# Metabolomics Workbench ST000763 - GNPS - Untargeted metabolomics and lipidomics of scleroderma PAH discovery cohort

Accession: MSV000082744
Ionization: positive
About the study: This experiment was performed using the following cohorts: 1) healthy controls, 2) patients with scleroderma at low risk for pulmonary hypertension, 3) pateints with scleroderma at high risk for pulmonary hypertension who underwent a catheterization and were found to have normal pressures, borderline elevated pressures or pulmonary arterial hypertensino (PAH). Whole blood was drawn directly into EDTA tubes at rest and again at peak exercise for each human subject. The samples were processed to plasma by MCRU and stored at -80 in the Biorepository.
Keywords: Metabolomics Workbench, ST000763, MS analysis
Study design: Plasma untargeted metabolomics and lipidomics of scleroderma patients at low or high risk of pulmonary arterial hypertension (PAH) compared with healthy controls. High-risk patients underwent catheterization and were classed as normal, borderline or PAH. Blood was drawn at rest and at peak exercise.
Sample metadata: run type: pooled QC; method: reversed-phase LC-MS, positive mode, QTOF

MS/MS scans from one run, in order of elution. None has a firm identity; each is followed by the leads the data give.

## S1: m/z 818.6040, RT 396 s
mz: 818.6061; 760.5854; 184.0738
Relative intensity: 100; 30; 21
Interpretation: Best ion formula, uncertain: C48H85NO7P+. A better scan would help confirm this.

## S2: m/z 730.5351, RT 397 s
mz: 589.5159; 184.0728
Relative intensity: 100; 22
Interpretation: Mass differences fit C2H8NO4P to 589.5159. Best ion formula, uncertain: C40H77NO8P+. A better scan would help confirm this.

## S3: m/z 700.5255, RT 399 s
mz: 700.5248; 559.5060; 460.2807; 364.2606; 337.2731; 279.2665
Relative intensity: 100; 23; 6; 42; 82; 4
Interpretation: Mass differences fit C2H8NO4P to 559.5060. A weak lead: PE O-34:3, C39H74NO7P, [M+H]+. (p = 0.58)

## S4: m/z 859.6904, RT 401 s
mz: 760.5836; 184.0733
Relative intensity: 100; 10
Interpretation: Ion C48H96N2O8P+, likely [M+NH4]+ of C48H92NO8P; structure open. (p = 0.73)

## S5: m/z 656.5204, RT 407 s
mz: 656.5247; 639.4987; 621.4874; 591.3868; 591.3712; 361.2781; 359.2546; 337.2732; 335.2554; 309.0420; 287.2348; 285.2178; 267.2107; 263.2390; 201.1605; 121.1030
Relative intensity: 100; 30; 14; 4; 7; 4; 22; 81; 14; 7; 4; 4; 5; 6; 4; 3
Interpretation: Mass differences fit H2O + NH3 to 621.4874. Best ion formula, uncertain: C41H70NO5+. A better scan would help confirm this. (p = 0.83)

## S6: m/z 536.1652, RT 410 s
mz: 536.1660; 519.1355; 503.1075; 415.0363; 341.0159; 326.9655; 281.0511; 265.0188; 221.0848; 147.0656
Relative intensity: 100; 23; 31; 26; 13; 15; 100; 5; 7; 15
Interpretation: Likely siloxane background ion. (p = 0.95)

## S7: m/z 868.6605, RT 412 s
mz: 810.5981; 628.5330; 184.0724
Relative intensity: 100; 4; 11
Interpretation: Best ion formula, uncertain: C49H92N2O8P+.

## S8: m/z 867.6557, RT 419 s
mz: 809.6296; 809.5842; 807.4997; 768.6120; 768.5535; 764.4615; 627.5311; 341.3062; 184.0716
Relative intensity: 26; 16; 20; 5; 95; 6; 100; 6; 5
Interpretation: Best ion formula, uncertain: C49H92N2O8P+. A better scan would help confirm this. (p = 0.79)

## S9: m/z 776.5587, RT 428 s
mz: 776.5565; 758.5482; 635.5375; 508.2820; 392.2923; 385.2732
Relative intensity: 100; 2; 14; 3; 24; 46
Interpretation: A weak lead: PE O-40:7, C45H78NO7P, [M+H]+. (p = 0.51)

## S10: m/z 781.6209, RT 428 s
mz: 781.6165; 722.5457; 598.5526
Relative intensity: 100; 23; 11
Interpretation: Ion C43H87N2NaO6P+, likely [M+Na]+ of C43H87N2O6P; structure open. Class: Sphingolipids. (p = 0.96)

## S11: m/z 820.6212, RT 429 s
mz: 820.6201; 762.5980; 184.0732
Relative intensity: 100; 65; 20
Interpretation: Best ion formula, uncertain: C48H87NO7P+. A better scan would help confirm this.

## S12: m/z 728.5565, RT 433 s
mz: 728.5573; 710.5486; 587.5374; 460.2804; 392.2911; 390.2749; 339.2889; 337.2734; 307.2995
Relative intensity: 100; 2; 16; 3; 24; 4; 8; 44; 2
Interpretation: Mass differences fit C2H8NO4P to 587.5374. A weak lead: PE O-36:3, C41H78NO7P, [M+H]+. (p = 0.52)

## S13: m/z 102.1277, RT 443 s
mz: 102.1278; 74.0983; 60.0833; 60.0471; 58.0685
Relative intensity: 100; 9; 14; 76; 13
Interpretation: Best ion formula, uncertain: C6H16N+. Much of the strong signal is not assigned to this ion.

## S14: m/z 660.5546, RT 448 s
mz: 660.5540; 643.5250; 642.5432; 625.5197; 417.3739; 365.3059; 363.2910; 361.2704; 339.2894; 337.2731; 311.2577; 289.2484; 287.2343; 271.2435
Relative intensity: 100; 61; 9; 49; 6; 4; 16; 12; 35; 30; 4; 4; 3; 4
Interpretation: Mass differences fit H2O to 642.5432, H2O + NH3 to 625.5197. Composition C41H74NO5+; not identified further. Class: Glycerolipids. (p = 1.00)

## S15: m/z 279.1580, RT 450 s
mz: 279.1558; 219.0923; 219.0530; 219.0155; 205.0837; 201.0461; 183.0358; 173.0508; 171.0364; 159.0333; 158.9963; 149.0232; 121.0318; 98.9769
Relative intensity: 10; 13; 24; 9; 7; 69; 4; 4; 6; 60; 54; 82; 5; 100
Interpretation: Likely calcium adduct ion: CaC10H27N2O4+. (p = 0.73)

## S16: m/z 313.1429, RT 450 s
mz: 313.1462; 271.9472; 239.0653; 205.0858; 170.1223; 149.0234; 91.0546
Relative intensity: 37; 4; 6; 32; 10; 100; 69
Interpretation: [M+H]+ of C19H20O4; probably Benzyl butyl phthalate, CCCCOC(=O)c1ccccc1C(=O)OCc1ccccc1 or a near isomer. Class: Benzene and substituted derivatives. (p = 0.81).
Ranked candidates for C19H20O4 [M+H]+: Benzyl butyl phthalate, CCCCOC(=O)c1ccccc1C(=O)OCc1ccccc1 (0.45); something else (0.55)

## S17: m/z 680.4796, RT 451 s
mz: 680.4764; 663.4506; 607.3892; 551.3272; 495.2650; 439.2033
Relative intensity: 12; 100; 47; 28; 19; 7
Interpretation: Likely Tris(2,4-di-tert-butylphenyl)phosphate, CC(C)(C)c1ccc(OP(=O)(Oc2ccc(C(C)(C)C)cc2C(C)(C)C)Oc2ccc(C(C)(C)C)cc2C(C)(C)C)c(C(C)(C)C)c1 (C42H63O4P, [M+NH4]+). Class: Organic phosphoric acids and derivatives. (p = 0.73).
Ranked candidates for C42H63O4P [M+NH4]+: Tris(2,4-di-tert-butylphenyl)phosphate, CC(C)(C)c1ccc(OP(=O)(Oc2ccc(C(C)(C)C)cc2C(C)(C)C)Oc2ccc(C(C)(C)C)cc2C(C)(C)C)c(C(C)(C)C)c1 (0.73); tris(3,5-ditert-butylphenyl) phosphate, CC(C)(C)c1cc(OP(=O)(Oc2cc(C(C)(C)C)cc(C(C)(C)C)c2)Oc2cc(C(C)(C)C)cc(C(C)(C)C)c2)cc(C(C)(C)C)c1 (0.04); something else (0.23)

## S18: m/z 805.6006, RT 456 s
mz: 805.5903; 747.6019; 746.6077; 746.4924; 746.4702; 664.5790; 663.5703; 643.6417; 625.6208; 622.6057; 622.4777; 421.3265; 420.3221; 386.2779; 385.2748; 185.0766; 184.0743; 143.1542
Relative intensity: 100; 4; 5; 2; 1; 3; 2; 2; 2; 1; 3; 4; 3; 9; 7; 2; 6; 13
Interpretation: Low-mass fragments fit 143.1542 C8H19N2+.

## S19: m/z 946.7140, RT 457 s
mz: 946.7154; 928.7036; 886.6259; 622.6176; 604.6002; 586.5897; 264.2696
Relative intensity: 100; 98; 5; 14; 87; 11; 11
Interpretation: Mass differences fit H2O to 928.7036. Composition C52H100NO13+; not identified further. Class: Sphingolipids. (p = 1.00)

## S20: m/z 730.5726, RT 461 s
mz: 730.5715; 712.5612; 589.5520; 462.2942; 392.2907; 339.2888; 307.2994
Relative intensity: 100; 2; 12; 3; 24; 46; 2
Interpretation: A weak lead: PE O-36:2, C41H80NO7P, [M+H]+. (p = 0.55)

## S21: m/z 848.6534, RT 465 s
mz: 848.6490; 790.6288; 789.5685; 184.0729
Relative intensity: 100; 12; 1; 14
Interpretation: Best ion formula, uncertain: C50H91NO7P+. (p = 0.65)

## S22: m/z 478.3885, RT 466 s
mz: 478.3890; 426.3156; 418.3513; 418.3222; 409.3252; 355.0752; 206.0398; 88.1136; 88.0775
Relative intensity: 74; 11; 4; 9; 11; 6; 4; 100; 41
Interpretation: Best ion formula, uncertain: C29H52NO4+. A better scan would help confirm this. Much of the strong signal is not assigned to this ion.

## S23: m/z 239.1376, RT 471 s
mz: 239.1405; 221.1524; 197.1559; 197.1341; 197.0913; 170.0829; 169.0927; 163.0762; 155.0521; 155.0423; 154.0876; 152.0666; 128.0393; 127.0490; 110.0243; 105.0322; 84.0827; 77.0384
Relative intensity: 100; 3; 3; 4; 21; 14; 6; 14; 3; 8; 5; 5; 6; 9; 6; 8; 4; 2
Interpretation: Mass differences fit C3H6 to 197.0913. Low-mass fragments fit 77.0384 C6H5+.

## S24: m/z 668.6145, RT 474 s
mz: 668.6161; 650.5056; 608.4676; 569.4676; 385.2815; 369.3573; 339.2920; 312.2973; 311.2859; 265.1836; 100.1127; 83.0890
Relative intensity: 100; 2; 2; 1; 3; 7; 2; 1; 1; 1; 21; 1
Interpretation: Best ion formula, uncertain: C41H82NO5+. A better scan would help confirm this. (p = 0.71)

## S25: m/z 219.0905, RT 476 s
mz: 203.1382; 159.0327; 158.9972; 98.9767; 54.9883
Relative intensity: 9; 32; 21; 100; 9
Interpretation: Likely metal adduct ion. (p = 0.71)
